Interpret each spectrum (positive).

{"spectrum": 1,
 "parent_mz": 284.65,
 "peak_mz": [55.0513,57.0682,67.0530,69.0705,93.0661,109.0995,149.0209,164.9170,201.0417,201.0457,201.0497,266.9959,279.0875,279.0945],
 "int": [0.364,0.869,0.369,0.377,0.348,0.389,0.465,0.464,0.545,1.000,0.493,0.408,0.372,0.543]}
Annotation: Not annotated. Retention 1129 s.

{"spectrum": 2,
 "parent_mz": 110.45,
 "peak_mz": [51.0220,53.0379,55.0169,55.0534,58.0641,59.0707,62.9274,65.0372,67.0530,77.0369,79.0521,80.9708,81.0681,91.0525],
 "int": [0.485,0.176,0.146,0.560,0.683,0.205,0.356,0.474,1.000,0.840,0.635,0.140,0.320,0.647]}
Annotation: No annotation. Retention 1129 s.

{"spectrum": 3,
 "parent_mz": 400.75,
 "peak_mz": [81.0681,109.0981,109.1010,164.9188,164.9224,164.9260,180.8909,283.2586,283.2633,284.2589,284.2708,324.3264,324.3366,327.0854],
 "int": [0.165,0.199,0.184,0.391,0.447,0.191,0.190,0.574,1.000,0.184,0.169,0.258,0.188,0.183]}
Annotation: By mass alone: 109.1010 C8H13+. Retention 1129 s.

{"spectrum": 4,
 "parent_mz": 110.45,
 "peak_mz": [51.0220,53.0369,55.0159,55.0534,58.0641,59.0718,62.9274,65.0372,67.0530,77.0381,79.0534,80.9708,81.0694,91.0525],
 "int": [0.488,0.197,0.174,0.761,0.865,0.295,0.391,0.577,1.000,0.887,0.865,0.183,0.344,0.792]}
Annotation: Not annotated. Retention 1130 s.

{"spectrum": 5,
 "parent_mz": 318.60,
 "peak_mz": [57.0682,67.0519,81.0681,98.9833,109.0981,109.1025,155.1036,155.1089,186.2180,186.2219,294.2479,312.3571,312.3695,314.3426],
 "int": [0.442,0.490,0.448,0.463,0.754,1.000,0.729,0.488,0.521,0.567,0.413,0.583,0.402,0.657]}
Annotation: Unknown. Retention 1129 s.

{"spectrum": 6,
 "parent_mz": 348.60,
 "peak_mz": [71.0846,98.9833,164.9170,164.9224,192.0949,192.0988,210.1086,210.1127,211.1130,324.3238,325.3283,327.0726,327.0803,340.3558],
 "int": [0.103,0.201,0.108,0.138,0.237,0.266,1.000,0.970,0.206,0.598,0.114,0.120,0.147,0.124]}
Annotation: No annotation. Retention 1130 s.

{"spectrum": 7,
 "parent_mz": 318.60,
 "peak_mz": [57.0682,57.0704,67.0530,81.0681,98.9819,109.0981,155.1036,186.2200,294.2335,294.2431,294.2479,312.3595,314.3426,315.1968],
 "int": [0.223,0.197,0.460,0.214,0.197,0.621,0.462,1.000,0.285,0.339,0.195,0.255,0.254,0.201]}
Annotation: By mass alone: 57.0704 C4H9+. Retention 1130 s.

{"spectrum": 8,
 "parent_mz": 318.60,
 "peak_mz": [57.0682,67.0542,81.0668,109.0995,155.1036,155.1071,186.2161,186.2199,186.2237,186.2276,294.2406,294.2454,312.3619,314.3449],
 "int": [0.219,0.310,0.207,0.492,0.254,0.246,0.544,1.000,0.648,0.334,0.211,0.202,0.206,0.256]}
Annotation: By mass alone: 67.0542 C5H7+. Retention 1130 s.

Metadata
Organism listed for the study: Water
Material: river water passive sampler extract
Method: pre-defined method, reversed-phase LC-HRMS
Tags: Network
Repository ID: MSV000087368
